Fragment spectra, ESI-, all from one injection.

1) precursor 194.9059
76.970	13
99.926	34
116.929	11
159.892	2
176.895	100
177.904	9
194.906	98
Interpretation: Likely inorganic or metal-containing ion. (p = 0.80). Observed at 930 s. CE 77.

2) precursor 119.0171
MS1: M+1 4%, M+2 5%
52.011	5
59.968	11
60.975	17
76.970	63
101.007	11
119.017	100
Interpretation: Ion formula probably C4H7O2S-. Likely class: Sulfonyls. (p = 0.51). Observed at 931 s. CE 77.
Peak assignments: 60.975 CHOS- loss of C3H6O; 76.970 CHO2S- loss of C3H6; 101.007 C4H5OS- loss of H2O; 119.017 C4H7O2S- precursor

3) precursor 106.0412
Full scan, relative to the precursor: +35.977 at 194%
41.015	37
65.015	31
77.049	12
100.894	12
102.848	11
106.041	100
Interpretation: Likely formula C5H5N3 ([M-H]-, ion C5H4N3-). (p = 0.90). Observed at 931 s. CE 77.
Peak assignments: 65.015 C3HN2- loss of C2H3N; 106.041 C5H4N3- precursor

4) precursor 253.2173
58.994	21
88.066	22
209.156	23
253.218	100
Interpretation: Likely formula C16H30O2 ([M-H]-, ion C16H29O2-). The spectrum may be mixed. Observed at 931 s. CE 77.

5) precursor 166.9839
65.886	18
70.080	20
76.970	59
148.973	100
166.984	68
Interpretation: Likely inorganic or metal-containing ion. (p = 0.65). Observed at 931 s. CE 77.

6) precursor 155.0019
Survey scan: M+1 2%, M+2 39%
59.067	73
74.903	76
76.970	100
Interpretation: Ion formula probably C3H7O5S-. This scan alone may not settle the call. Observed at 932 s. CE 77.

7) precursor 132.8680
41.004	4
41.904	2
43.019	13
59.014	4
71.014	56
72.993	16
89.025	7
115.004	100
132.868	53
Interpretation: Formula: undetermined. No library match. The spectrum may be mixed. Observed at 932 s. CE 77.

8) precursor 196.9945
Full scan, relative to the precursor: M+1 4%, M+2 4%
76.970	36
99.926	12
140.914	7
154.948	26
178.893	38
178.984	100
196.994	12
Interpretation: Likely inorganic or metal-containing ion. (p = 0.80). Observed at 932 s. CE 77.

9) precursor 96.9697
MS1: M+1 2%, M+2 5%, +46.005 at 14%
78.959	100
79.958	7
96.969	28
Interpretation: Ion formula probably CH2ClO3-. This scan alone may not settle the call. (p = 0.85). Observed at 932 s. CE 77.
Peak assignments: 78.959 CClO2- loss of H2O; 96.969 CH2ClO3- precursor
Possible structures for CH3ClO3 [M-H]- (probability): chloromethanetriol, OC(O)(O)Cl 0.19; none of these 0.81

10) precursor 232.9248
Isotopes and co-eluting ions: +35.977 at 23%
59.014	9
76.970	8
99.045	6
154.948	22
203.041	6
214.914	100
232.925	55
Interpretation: Likely inorganic or metal-containing ion. (p = 0.80). Observed at 932 s. CE 77.

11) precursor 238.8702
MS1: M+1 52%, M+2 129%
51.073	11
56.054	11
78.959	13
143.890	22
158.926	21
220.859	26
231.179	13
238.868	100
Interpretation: Likely inorganic or metal-containing ion. (p = 0.80). Observed at 932 s. CE 77.

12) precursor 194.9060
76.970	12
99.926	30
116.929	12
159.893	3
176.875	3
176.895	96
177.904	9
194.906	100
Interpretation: Likely inorganic or metal-containing ion. (p = 0.80). Observed at 934 s. CE 77.

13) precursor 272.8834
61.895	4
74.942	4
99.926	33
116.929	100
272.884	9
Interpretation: Likely inorganic or metal-containing ion. (p = 0.65). Observed at 934 s. CE 77.

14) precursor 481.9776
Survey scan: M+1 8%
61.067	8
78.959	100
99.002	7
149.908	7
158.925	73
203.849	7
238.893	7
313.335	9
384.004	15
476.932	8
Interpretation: Likely Cytidine triphosphate, Nc1ccn(C2OC(COP(=O)(O)OP(=O)(O)OP(=O)(O)O)C(O)C2O)c(=O)n1 or a close isomer (C9H16N3O14P3, [M-H]-). Likely class: Pyrimidine nucleotides. This scan alone may not settle the call. (p = 0.84). Observed at 934 s. CE 77.
Peak assignments: 61.067 C3H9O-; 78.959 O3P-
Possible structures for C9H16N3O14P3 [M-H]- (probability): Cytidine triphosphate, Nc1ccn(C2OC(COP(=O)(O)OP(=O)(O)OP(=O)(O)O)C(O)C2O)c(=O)n1 0.37; NC1C(O)C(COP(=O)(O)OP(=O)(O)OP(=O)(O)O)OC1n1ccc(=O)[nH]c1=O 0.14; O=c1nc(NO)ccn1C1CC(O)C(COP(=O)(O)OP(=O)(O)OP(=O)(O)O)O1 0.05; O=c1ccn(C2OC(COP(=O)(O)NP(=O)(O)OP(=O)(O)O)C(O)C2O)c(=O)[nH]1 0.04; none of these 0.40

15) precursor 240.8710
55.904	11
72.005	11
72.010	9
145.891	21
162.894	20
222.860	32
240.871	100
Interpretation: Likely inorganic or metal-containing ion. This scan alone may not settle the call. (p = 0.78). Observed at 934 s. CE 77.

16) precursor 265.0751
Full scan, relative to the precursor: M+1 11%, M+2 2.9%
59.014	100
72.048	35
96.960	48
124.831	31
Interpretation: Ion formula probably C10H17O6S-. (p = 0.85). Observed at 935 s. CE 77.
Peak assignments: 59.014 C2H3O2-; 96.960 HO4S-

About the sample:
Source: Escherichia coli
Instrument: Thermo Orbitrap Exploris 240
Material: bacterial cell pellet
Strain: clinical isolate
Dose: 4x MIC
Time: 0 h
Dataset: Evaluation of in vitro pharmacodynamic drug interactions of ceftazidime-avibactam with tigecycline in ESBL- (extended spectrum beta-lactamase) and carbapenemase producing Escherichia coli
